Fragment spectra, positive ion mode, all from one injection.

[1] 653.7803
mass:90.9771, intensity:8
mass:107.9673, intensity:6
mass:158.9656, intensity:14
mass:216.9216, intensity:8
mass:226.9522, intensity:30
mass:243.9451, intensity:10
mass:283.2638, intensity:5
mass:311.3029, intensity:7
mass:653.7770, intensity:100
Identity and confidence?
Likely inorganic or metal-containing ion. RT = 615 s

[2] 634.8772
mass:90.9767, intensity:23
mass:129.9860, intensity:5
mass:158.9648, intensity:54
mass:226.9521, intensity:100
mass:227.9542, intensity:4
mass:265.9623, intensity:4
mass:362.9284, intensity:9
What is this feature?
Likely inorganic or metal-containing ion. RT = 615 s

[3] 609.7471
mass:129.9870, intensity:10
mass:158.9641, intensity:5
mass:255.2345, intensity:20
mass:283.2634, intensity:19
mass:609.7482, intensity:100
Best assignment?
Likely inorganic or metal-containing ion. A better scan would help confirm this. RT = 625 s

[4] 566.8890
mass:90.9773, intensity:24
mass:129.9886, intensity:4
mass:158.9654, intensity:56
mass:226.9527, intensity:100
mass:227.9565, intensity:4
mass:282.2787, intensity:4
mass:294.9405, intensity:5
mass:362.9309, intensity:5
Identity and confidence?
Likely inorganic or metal-containing ion. RT = 602 s

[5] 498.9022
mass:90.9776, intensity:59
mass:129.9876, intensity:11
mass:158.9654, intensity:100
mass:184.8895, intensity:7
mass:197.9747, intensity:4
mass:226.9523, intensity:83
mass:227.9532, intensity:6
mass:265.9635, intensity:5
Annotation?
Probably not a sample metabolite as such: salt cluster ion, C7H3O10F6Na6+. RT = 623 s

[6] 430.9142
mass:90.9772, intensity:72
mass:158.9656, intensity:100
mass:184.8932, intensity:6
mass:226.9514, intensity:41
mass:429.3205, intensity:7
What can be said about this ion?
Probably not a sample metabolite as such: salt cluster ion, C6H6O12Na7+. RT = 614 s

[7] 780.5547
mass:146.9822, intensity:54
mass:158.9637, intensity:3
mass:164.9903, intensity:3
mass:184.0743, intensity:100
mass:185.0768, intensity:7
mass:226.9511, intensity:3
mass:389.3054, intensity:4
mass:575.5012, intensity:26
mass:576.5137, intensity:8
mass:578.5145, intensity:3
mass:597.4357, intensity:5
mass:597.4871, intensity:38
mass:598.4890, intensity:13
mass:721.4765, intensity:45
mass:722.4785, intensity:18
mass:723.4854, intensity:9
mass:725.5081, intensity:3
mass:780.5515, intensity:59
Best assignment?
Ion formula probably C42H80NNaO8P+. Class: Glycerophospholipids. RT = 601 s.
Peak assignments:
- 146.9822 = C2H5NaO4P+
- 780.5515 = C42H80NNaO8P+ (precursor)

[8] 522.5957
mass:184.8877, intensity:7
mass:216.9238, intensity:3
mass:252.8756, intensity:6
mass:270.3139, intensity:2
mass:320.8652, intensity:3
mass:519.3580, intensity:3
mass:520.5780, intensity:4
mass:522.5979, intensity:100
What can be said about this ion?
Likely inorganic or metal-containing ion. RT = 599 s

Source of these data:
Source: Mus musculus
Instrument: impact
Preparation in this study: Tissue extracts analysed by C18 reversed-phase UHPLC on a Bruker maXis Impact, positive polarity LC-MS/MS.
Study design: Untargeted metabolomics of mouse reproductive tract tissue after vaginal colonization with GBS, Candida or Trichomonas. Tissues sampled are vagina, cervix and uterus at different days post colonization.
Sample: method: C18 RP-UHPLC positive maXis Impact; treatment: GBS colonization; material: cervix
Tags: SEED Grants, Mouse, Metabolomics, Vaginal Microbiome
